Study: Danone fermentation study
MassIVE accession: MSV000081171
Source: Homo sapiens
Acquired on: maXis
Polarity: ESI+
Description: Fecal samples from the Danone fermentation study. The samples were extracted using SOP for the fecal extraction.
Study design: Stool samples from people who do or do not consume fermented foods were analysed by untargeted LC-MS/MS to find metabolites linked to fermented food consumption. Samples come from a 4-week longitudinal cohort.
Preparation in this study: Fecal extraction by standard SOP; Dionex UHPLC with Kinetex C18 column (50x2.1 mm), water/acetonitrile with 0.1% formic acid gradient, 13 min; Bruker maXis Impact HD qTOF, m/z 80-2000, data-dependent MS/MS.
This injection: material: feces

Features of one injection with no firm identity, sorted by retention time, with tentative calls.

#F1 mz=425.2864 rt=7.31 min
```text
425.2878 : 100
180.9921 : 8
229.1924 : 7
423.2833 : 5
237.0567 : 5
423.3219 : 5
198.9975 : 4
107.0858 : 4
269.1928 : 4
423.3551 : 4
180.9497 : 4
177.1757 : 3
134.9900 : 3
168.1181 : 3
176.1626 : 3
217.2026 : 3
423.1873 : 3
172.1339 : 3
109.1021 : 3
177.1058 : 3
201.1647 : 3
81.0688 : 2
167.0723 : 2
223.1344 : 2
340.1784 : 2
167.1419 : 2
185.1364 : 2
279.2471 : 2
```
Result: Tentative composition C22H42NaO6+. A better scan would help confirm this.

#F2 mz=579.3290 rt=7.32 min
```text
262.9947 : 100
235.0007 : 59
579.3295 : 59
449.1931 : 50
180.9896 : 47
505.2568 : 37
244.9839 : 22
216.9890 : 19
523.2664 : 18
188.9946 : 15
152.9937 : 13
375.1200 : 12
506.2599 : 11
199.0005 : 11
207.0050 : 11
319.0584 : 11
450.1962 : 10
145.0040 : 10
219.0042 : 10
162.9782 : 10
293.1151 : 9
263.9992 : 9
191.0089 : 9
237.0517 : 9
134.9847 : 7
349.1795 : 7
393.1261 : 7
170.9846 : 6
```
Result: Tentative composition C28H52O10P+. (p = 0.67).
Peak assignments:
- m/z 134.9847 C3H4O4P+
- m/z 145.0040 C5H6O3P+
- m/z 152.9937 C3H6O5P+
- m/z 162.9782 C4H4O5P+
- m/z 170.9846 C6H4O4P+
- m/z 180.9896 C4H6O6P+
- m/z 188.9946 C6H6O5P+
- m/z 199.0005 C4H8O7P+
- m/z 207.0050 C6H8O6P+
- m/z 216.9890 C7H6O6P+
- m/z 219.0042 C7H8O6P+
- m/z 235.0007 C7H8O7P+
- m/z 237.0517 C8H14O6P+
- m/z 244.9839 C8H6O7P+
- m/z 262.9947 C8H8O8P+
- m/z 293.1151 C12H22O6P+
- m/z 449.1931 C20H34O9P+ (loss of C8H18O)
- m/z 505.2568 C24H42O9P+ (loss of C4H10O)
- m/z 523.2664 C24H44O10P+ (loss of C4H8)
- m/z 579.3295 C28H52O10P+ precursor

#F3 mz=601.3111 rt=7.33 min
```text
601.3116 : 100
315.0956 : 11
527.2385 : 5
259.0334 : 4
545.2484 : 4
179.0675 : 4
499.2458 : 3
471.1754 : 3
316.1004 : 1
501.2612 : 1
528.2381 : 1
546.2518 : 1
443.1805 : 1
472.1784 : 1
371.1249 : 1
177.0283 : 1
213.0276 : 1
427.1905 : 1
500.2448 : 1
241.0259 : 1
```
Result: C28H51NaO10P+; most likely C28H51O10P as [M+Na]+. No structure assigned. (p = 0.84).
Peak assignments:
- m/z 177.0283 C4H11NaO4P+
- m/z 179.0675 C8H12NaO3+
- m/z 213.0276 C7H11NaO4P+
- m/z 259.0334 C8H13NaO6P+
- m/z 315.0956 C12H21NaO6P+
- m/z 443.1805 C19H33NaO8P+ (loss of C9H18O2)
- m/z 471.1754 C20H33NaO9P+ (loss of C8H18O)
- m/z 499.2458 C25H40O8P+ (loss of C3H11NaO2)
- m/z 501.2612 C25H42O8P+ (loss of C3H9NaO2)
- m/z 527.2385 C24H41NaO9P+ (loss of C4H10O)
- m/z 545.2484 C24H43NaO10P+ (loss of C4H8)
- m/z 601.3116 C28H51NaO10P+ precursor

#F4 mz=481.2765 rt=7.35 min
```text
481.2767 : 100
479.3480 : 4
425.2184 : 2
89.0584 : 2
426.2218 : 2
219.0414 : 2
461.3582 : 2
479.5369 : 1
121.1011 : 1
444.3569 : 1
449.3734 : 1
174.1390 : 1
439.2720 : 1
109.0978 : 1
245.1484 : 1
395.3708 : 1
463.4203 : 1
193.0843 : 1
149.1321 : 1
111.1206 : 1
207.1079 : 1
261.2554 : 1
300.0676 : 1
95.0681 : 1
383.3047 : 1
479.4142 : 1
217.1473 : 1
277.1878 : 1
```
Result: Ion formula C24H42NaO8+; adduct and structure open. Another ion of the same compound would help confirm this.

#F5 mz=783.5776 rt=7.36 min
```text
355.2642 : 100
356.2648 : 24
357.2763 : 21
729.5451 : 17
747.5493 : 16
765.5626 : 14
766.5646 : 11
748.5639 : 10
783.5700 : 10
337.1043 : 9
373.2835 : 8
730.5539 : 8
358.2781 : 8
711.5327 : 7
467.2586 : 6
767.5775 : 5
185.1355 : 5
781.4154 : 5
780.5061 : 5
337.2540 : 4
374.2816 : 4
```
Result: [M+H]+ of C48H78O8; a weak lead is CC(CCC(=O)O)C1CCC2C3C(O)CC4CC(OC(=O)CCC(C)C5CCC6C7C(O)CC8CC(O)CCC8(C)C7CC(O)C56C)CCC4(C)C3CCC12C or something close to it. A better scan would help confirm this. (p = 0.51).
Peak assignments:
- m/z 355.2642 C24H35O2+
- m/z 711.5327 C48H71O4+ (loss of H8O4)
- m/z 729.5451 C48H73O5+ (loss of 3 H2O)
- m/z 765.5626 C48H77O7+ (loss of H2O)
- m/z 783.5700 C48H79O8+ precursor
Possible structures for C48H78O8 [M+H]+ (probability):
- CC(CCC(=O)O)C1CCC2C3C(O)CC4CC(OC(=O)CCC(C)C5CCC6C7C(O)CC8CC(O)CCC8(C)C7CC(O)C56C)CCC4(C)C3CCC12C, p=0.31
- CC(CCC(=O)OC1CCC2(C)C(C1)CC(O)C1C2CC(O)C2(C)C(C(C)CCC(=O)O)CCC12)C1CCC2C3CCC4CC(O)CCC4(C)C3CC(O)C12C, p=0.08
- CC(CCC(=O)OC1CCC2(C)C(C1)CC(O)C1C2CC(O)C2(C)C(C(C)CCC(=O)O)CCC12)C1CCC2C3C(O)CC4CC(O)CCC4(C)C3CCC12C, p=0.05
- not listed, p=0.56

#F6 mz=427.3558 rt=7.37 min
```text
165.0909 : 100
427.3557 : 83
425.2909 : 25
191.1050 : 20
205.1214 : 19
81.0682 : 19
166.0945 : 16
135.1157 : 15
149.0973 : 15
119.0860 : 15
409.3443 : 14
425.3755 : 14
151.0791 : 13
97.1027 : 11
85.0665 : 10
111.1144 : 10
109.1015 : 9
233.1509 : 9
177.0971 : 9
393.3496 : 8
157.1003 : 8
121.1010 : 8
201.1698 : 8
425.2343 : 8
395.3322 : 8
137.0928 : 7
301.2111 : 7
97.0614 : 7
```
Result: C29H47O2+; most likely C29H46O2 as [M+H]+. No structure assigned. (p = 0.83).
Peak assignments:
- m/z 109.1015 C8H13+
- m/z 119.0860 C9H11+
- m/z 121.1010 C9H13+
- m/z 135.1157 C10H15+
- m/z 157.1003 C12H13+
- m/z 165.0909 C10H13O2+
- m/z 205.1214 C13H17O2+
- m/z 409.3443 C29H45O+ (loss of H2O)
- m/z 427.3557 C29H47O2+ precursor
Possible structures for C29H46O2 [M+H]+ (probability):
- CC(C)=CCCC(C)=CCCC(C)CCCC1(C)CCc2c(C)c(O)c(C)c(C)c2O1, p=0.21
- Cc1c(C)c2c(c(C)c1O)CCC(C)(CCCC(C)CC=CC(C)C=CCC(C)C)O2, p=0.10
- C=CC(C(C)CCC=C(C)CCCC(C)C)C1(C)CCc2c(C)c(O)c(C)c(C)c2O1, p=0.04
- not listed, p=0.65

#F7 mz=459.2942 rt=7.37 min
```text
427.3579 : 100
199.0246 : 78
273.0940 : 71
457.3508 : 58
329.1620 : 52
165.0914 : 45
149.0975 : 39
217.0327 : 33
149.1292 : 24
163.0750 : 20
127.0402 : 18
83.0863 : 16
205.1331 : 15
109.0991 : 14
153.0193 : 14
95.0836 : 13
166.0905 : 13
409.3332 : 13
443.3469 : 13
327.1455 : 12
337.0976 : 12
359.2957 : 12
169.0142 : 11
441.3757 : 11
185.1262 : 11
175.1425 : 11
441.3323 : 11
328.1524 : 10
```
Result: Tentative composition C24H43O8+. A better scan would help confirm this. Much of the strong signal is not assigned to this ion.

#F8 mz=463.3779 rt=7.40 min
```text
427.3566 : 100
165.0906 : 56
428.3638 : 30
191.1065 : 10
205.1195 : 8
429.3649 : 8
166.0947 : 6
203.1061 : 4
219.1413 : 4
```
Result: [M+H]+ of C29H50O4; a weak lead is Cc1c(C)c2c(c(C)c1O)CCC(C)(CCCC(C)CCCC(C)(O)CCCC(C)(C)O)O2 or something close to it. Likely class: Prenol lipids. (p = 0.51).
Peak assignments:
- m/z 165.0906 C10H13O2+
- m/z 191.1065 C12H15O2+
- m/z 203.1061 C13H15O2+
- m/z 427.3566 C29H47O2+ (loss of 2 H2O)
- m/z 428.3638 C29H48O2+•
Possible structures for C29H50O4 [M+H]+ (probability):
- Cc1c(C)c2c(c(C)c1O)CCC(C)(CCCC(C)CCCC(C)(O)CCCC(C)(C)O)O2, p=0.37
- CC1=C(C)C(=O)C(CCC(C)(O)CCCC(C)CCCC(C)CCCC(C)(C)O)=C(C)C1=O, p=0.10
- Cc1c(C)c2c(c(C)c1O)CCC(C)(CCCC(C)CC(O)CC(C)CCCC(C)(C)O)O2, p=0.09
- Cc1c(C)c2c(c(C)c1O)CC(O)C(C)(CCCC(C)CCCC(C)CCCC(C)CO)O2 (in silico), p=0.04
- not listed, p=0.40

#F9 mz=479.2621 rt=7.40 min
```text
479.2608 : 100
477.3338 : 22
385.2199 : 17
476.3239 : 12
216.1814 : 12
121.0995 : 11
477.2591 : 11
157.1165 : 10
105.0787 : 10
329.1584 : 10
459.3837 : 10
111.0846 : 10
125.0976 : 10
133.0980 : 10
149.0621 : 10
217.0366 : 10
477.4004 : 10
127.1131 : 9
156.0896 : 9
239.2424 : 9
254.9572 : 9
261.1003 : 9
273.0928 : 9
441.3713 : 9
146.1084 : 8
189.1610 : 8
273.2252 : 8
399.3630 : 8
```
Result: Tentative composition C24H40NaO8+. A better scan would help confirm this.

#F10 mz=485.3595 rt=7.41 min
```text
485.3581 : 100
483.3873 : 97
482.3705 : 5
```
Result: Ion formula C29H50NaO4+; adduct and structure open. Another ion of the same compound would help confirm this.

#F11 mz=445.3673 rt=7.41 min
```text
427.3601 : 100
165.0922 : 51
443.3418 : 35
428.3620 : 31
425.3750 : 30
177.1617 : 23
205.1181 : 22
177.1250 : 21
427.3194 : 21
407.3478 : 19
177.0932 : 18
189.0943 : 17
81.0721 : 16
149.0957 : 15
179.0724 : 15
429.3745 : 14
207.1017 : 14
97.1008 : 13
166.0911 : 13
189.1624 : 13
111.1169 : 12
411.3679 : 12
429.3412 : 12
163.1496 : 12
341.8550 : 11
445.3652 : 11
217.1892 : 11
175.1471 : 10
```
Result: Tentative composition C29H49O3+.

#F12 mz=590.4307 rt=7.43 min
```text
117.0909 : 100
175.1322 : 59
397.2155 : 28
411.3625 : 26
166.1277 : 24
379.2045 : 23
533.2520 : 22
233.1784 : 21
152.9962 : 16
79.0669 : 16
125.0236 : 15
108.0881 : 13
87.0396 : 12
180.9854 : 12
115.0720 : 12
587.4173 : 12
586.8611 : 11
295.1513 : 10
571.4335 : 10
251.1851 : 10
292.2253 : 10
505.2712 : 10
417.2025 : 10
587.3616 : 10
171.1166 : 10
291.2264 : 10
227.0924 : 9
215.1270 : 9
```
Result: Fragments with one fitting formula: 171.1166 C13H15+, 125.0236 C6H5O3+, 117.0909 C6H13O2+. Formula: undetermined. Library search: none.

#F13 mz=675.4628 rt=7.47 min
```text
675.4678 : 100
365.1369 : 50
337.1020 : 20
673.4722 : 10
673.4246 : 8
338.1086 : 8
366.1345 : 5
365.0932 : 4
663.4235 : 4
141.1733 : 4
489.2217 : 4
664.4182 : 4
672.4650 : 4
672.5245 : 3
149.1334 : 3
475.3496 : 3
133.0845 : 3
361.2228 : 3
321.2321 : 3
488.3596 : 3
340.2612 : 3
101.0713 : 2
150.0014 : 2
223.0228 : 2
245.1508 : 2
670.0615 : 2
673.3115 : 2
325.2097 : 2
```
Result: Tentative composition C34H68NaO11+. Another ion of the same compound would help confirm this.

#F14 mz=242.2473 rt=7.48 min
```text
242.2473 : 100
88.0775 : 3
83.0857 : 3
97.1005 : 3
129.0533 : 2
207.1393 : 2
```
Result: Ion formula C15H32NO+; adduct and structure open.

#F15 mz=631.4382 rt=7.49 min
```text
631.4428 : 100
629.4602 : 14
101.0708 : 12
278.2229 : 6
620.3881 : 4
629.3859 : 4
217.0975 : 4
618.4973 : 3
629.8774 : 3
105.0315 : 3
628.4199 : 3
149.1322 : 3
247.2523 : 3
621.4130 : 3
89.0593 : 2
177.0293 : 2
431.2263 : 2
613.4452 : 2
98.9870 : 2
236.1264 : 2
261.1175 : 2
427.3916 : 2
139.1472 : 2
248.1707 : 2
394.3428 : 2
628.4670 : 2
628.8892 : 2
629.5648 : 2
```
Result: Fragments with one fitting formula: 149.1322 C11H17+, 139.1472 C10H19+, 101.0708 C4H9N2O+, 89.0593 C4H9O2+. Formula: undetermined. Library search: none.

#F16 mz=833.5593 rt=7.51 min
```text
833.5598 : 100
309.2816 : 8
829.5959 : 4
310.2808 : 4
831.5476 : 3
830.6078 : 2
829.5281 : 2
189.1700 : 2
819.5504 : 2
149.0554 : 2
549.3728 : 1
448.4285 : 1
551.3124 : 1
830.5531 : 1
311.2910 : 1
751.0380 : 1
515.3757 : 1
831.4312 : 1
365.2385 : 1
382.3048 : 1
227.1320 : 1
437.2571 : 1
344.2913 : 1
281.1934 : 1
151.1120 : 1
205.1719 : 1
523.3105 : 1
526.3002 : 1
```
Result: Tentative composition C42H82NaO14+. Another ion of the same compound would help confirm this.

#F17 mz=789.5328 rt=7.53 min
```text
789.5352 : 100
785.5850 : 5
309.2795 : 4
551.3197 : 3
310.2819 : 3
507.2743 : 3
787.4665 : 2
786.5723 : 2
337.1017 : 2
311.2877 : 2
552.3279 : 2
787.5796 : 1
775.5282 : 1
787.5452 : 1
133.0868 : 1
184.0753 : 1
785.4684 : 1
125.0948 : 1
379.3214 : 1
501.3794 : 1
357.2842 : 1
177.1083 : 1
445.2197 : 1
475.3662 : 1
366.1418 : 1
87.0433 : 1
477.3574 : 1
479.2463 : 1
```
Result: Ion formula C40H78NaO13+; adduct and structure open. Another ion of the same compound would help confirm this.

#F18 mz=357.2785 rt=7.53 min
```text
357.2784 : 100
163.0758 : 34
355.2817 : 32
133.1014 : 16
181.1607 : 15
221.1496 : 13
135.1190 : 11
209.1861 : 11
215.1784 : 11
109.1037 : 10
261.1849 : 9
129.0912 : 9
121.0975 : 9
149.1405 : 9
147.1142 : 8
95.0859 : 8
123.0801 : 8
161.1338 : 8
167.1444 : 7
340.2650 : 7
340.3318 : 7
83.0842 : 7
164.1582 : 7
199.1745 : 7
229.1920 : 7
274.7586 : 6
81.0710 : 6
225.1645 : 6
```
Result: Ion formula C24H37O2+; adduct and structure open.

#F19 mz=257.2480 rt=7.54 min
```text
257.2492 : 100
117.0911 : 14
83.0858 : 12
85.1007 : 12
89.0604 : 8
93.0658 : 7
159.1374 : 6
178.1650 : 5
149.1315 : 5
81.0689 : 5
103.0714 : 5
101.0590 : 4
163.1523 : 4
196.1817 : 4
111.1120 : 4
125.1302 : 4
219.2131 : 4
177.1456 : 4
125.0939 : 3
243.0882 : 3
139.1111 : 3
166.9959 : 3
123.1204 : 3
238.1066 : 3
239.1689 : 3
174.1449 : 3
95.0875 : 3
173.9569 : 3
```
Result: Tentative formulas, best first: C16H33O2+, score 0.53. Top candidate: [M+H]+ of C16H32O2. If C16H33O2+: main product ions: 159.1374 C9H19O2+, 139.1111 C9H15O+, 117.0911 C6H13O2+, 101.0590 C5H9O2+, 85.1007 C6H13+, 83.0858 C6H11+, 81.0689 C6H9+. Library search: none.
